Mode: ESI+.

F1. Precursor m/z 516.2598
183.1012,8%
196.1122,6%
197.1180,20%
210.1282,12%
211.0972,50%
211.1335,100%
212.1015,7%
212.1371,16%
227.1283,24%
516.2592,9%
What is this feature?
Tentative composition C28H38NO8+. This scan alone may not settle the call. RT 261 s.

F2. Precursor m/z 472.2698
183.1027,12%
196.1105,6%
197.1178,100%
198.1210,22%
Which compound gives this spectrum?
Tentative composition C27H38NO6+. This scan alone may not settle the call. RT 341 s.

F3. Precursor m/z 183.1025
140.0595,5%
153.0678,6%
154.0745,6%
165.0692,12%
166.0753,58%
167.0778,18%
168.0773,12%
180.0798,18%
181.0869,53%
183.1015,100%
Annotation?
Mass differences fit NH3 to 166.0753. RT 318 s.

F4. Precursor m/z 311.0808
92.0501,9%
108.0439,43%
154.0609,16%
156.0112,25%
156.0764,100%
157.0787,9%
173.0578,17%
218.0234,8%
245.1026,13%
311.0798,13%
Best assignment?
[M+H]+ of C12H14N4O4S, probably Sulfadimethoxine, COc1cc(NS(=O)(=O)c2ccc(N)cc2)nc(OC)n1. Class: Benzene and substituted derivatives. RT 230 s.
Structure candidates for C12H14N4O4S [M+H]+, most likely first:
Sulfadimethoxine, COc1cc(NS(=O)(=O)c2ccc(N)cc2)nc(OC)n1 (77%)
sulphamoprine, COc1cc(OC)nc(NS(=O)(=O)c2ccc(N)cc2)n1 (9%)
Sulfadoxine, COc1ncnc(NS(=O)(=O)c2ccc(N)cc2)c1OC (5%)
not listed (9%)
Peak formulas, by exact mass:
92.0501: C6H6N+
108.0439: C6H6NO+
154.0609: C6H8N3O2+
156.0112: C6H6NO2S+
156.0764: C6H10N3O2+
173.0578: C9H7N3O+•
218.0234: C6H8N3O4S+ loss of C6H7N
245.1026: C12H13N4O2+ loss of H2O2S
311.0798: precursor

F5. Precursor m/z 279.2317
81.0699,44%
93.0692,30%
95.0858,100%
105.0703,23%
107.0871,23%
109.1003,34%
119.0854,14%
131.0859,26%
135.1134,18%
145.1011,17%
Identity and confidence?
Probably FA 18:3, C18H30O2, as [M+H]+. RT 390 s.
Peak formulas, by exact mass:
81.0699: C6H9+
93.0692: C7H9+
95.0858: C7H11+
105.0703: C8H9+
109.1003: C8H13+
119.0854: C9H11+
131.0859: C10H11+
145.1011: C11H13+

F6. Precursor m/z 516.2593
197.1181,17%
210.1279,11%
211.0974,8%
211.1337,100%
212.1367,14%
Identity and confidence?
Tentative composition C28H38NO8+. This scan alone may not settle the call. RT 257 s.

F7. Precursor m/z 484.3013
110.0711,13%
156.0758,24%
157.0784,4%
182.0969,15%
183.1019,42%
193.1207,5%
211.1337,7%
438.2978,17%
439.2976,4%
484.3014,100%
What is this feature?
Small ions: 156.0758 C6H10N3O2+, 110.0711 C5H8N3+. Commonly read as 110.0711 (histidine immonium), though other structures fit. RT 237 s.

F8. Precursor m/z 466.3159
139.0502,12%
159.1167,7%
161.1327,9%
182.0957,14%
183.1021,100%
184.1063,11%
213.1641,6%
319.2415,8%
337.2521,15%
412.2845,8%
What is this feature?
Tentative composition C26H44NO6+. RT 263 s.

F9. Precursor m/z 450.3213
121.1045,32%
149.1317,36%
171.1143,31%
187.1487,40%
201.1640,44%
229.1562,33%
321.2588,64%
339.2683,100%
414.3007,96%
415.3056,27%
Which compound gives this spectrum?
Ion formula C26H44NO5+; adduct and structure open. This scan alone may not settle the call. RT 326 s.

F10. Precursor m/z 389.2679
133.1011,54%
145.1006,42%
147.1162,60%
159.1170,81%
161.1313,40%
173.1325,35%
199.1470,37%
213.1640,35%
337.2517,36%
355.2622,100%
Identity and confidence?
Ion formula C24H37O4+; adduct and structure open. Class: Steroids and steroid derivatives. RT 298 s.
Peak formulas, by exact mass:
133.1011: C10H13+
145.1006: C11H13+
147.1162: C11H15+
159.1170: C12H15+
161.1313: C12H17+
173.1325: C13H17+
199.1470: C15H19+
213.1640: C16H21+

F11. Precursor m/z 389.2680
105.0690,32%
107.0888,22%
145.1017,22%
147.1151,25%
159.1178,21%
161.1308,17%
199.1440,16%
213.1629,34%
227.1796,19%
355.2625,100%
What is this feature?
Ion formula C24H37O4+; adduct and structure open. RT 311 s.

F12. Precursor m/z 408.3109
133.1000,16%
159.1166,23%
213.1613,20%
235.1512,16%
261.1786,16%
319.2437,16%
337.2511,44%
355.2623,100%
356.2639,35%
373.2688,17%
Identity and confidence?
Ion C24H42NO4+, likely [M+NH4]+ of C24H38O4; structure open. RT 347 s.

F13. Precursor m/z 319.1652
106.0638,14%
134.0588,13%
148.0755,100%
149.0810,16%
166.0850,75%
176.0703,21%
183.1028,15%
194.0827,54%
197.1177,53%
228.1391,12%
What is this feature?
Ion C17H23N2O4+, likely [M+H]+ of C17H22N2O4; structure open. This scan alone may not settle the call. RT 229 s.
Peak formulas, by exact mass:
134.0588: C8H8NO+
148.0755: C9H10NO+
166.0850: C9H12NO2+
176.0703: C10H10NO2+
183.1028: C13H13N+•

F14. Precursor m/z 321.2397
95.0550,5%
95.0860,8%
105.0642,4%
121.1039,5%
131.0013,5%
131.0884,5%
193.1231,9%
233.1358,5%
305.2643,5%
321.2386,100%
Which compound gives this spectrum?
Ion formula C18H34NaO3+; adduct and structure open. This ion alone may not settle the call. RT 435 s.

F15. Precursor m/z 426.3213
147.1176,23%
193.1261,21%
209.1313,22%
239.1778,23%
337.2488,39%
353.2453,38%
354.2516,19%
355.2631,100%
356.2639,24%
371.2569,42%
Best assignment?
Likely cholic acid, CC(CCC(=O)O)C1CCC2C3C(O)CC4CC(O)CCC4(C)C3CC(O)C12C or a close isomer (C24H40O5, [M+NH4]+). Much of the strong signal is not assigned to this ion. RT 292 s.

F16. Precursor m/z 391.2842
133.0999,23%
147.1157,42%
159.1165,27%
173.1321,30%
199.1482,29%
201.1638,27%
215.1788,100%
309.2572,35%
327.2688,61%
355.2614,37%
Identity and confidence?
Ion C24H39O4+, likely [M+H]+ of C24H38O4; structure open. Class: Steroids and steroid derivatives. RT 326 s.
Structure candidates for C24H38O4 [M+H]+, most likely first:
3alpha,12beta-Dihydroxy-5beta-chol-9(11)-en-24-oic Acid, CC(CCC(=O)O)C1CCC2C3CCC4CC(O)CCC4(C)C3=CC(O)C12C (30%)
7beta-Hydroxy-12-oxo-5beta-cholan-24-oic Acid, CC(CCC(=O)O)C1CCC2C3C(O)CC4CCCCC4(C)C3CC(=O)C12C (8%)
3a,7k-chenodeoxy-cholic-acid, CC(CCC(=O)O)C1CCC2C3C(=O)CC4CC(O)CCC4(C)C3CCC12C (5%)
CC(CC(O)C(=O)O)C1CCC2C3CCC4CCCCC4(C)C3CC(=O)C12C (4%)
not listed (53%)
Peak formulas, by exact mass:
133.0999: C10H13+
147.1157: C11H15+
159.1165: C12H15+
173.1321: C13H17+
199.1482: C15H19+
201.1638: C15H21+
215.1788: C16H23+
309.2572: C23H33+ loss of CH6O4
355.2614: C24H35O2+ loss of 2 H2O

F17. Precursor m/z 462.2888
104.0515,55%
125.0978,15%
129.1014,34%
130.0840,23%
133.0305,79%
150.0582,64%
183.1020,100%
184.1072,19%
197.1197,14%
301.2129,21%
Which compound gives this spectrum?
Tentative composition C23H44NO6S+. This scan alone may not settle the call. RT 231 s.
Peak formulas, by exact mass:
133.0305: C5H9O2S+
150.0582: C5H12NO2S+
183.1020: C10H15O3+
197.1197: C14H15N+•

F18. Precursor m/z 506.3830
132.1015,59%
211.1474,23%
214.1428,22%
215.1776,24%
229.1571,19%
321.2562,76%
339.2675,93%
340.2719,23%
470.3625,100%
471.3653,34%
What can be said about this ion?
Likely leucinodeoxycholic acid, CC(C)CC(NC(=O)CCC(C)C1CCC2C3CCC4CC(O)CCC4(C)C3CC(O)C12C)C(=O)O or a close isomer (C30H51NO5, [M+H]+). RT 372 s.

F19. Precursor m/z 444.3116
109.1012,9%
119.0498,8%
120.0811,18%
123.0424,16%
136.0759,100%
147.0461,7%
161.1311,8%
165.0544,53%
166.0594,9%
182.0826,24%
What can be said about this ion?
Ion C27H42NO4+, likely [M+H]+ of C27H41NO4; structure open. Class: Carboxylic acids and derivatives. This scan alone may not settle the call. RT 440 s.
Peak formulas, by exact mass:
109.1012: C8H13+
119.0498: C8H7O+
120.0811: C8H10N+
136.0759: C8H10NO+
161.1311: C12H17+
165.0544: C9H9O3+

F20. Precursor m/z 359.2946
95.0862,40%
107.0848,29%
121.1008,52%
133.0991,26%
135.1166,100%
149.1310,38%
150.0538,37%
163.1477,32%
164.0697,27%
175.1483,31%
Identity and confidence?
Ion formula C24H39O2+; adduct and structure open. This scan alone may not settle the call. RT 414 s.
Peak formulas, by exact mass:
95.0862: C7H11+
107.0848: C8H11+
121.1008: C9H13+
135.1166: C10H15+
163.1477: C12H19+
175.1483: C13H19+

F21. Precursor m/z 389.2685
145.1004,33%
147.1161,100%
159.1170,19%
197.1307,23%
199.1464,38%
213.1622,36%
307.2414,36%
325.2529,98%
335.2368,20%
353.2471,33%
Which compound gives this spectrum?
[M+H]+ of C24H36O4; best candidate, uncertain: 3,12-Diketocholanic acid, CC(CCC(=O)O)C1CCC2C3CCC4CC(=O)CCC4(C)C3CC(=O)C12C. Class: Steroids and steroid derivatives. RT 342 s.
Structure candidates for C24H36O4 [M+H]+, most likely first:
3,12-Diketocholanic acid, CC(CCC(=O)O)C1CCC2C3CCC4CC(=O)CCC4(C)C3CC(=O)C12C (69%)
7,12-Dioxo-5beta-cholan-24-oic acid, CC(CCC(=O)O)C1CCC2C3C(=O)CC4CCCCC4(C)C3CC(=O)C12C (3%)
not listed (28%)
Peak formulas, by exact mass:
145.1004: C11H13+
147.1161: C11H15+
159.1170: C12H15+
213.1622: C16H21+
307.2414: C23H31+ loss of CH6O4
325.2529: C23H33O+ loss of CH2O2 + H2O
335.2368: C24H31O+ loss of 3 H2O
353.2471: C24H33O2+ loss of 2 H2O

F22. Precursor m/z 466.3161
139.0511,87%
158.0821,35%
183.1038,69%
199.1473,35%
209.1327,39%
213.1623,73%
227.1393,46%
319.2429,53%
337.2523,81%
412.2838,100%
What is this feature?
Ion formula C26H44NO6+; adduct and structure open. RT 258 s.

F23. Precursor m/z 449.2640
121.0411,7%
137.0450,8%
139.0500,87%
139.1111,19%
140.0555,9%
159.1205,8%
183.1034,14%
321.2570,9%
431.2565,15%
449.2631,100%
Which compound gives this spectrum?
Small ions: 139.1111 C9H15O+, 139.0500 C6H7N2O2+. RT 301 s.

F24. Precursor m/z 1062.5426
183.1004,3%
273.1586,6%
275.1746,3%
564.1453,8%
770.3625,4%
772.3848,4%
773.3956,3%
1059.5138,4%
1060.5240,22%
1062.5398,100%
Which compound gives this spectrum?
No annotation. RT 295 s.

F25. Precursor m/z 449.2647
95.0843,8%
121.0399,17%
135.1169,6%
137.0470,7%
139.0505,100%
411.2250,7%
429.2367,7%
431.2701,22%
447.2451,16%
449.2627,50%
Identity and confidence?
Small ions: 135.1169 C10H15+. RT 299 s.

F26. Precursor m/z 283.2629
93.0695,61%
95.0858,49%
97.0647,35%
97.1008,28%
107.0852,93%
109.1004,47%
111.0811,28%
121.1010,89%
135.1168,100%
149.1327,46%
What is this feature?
Ion C18H35O2+, likely [M+H]+ of C18H34O2; structure open. RT 424 s.
Peak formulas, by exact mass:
93.0695: C7H9+
95.0858: C7H11+
97.0647: C6H9O+
97.1008: C7H13+
107.0852: C8H11+
109.1004: C8H13+
111.0811: C7H11O+
121.1010: C9H13+
135.1168: C10H15+
149.1327: C11H17+

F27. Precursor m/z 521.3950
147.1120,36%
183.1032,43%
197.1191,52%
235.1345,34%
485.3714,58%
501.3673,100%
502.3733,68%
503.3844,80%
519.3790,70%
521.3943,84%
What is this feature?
Ion formula C30H53N2O5+; adduct and structure open. Class: Steroids and steroid derivatives. RT 287 s.
Peak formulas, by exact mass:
147.1120: C6H15N2O2+
183.1032: C13H13N+•
197.1191: C14H15N+•
235.1345: C17H17N+•
485.3714: C30H49N2O3+ loss of 2 H2O
502.3733: C30H50N2O4+•
503.3844: C30H51N2O4+ loss of H2O
521.3943: precursor

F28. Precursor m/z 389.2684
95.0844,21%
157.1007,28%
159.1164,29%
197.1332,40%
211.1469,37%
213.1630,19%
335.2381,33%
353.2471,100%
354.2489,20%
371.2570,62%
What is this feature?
Likely CC(CCC(=O)O)C1CCC2C3C(O)C(O)C4CC(O)CCC4(C)C3CC(O)C12C or a close isomer (C24H40O6, [M+H-2H2O]+). Class: Steroids and steroid derivatives. RT 238 s.
Structure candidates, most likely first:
3beta,7alpha,12alpha-Trihydroxychol-5-en-24-oic Acid, CC(CCC(=O)O)C1CCC2C3C(O)C=C4CC(O)CCC4(C)C3CC(O)C12C as [M+H-H2O]+ (11%)
CC(CCC(=O)O)C1CCC2C3C(O)C(O)C4CC(O)CCC4(C)C3CC(O)C12C as [M+H-2H2O]+ (5%)
CC(CCC(=O)O)C1CCC2C3C(=O)C(O)C4CC(O)CCC4(C)C3CCC12C as [M+H-H2O]+ (4%)
not listed (80%)
Peak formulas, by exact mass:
95.0844: C7H11+
157.1007: C12H13+
159.1164: C12H15+
211.1469: C16H19+
213.1630: C16H21+
353.2471: C24H33O2+ loss of 2 H2O
371.2570: C24H35O3+ loss of H2O

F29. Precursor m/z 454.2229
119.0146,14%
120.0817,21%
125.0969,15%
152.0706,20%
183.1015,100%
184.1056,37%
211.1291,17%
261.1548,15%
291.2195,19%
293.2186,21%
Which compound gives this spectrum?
Small ions: 152.0706 C8H10NO2+. RT 251 s.

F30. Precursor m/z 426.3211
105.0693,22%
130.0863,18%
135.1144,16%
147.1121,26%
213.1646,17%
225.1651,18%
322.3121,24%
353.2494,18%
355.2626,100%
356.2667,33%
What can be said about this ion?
Likely cholic acid, CC(CCC(=O)O)C1CCC2C3C(O)CC4CC(O)CCC4(C)C3CC(O)C12C or a close isomer (C24H40O5, [M+NH4]+). RT 301 s.

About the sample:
Organism or sample type: Mus musculus
Acquired on: impact
Material: caecum tissue
Extract: methanol-water (1:1)
Method: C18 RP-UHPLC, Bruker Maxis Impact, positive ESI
Health: healthy
Study: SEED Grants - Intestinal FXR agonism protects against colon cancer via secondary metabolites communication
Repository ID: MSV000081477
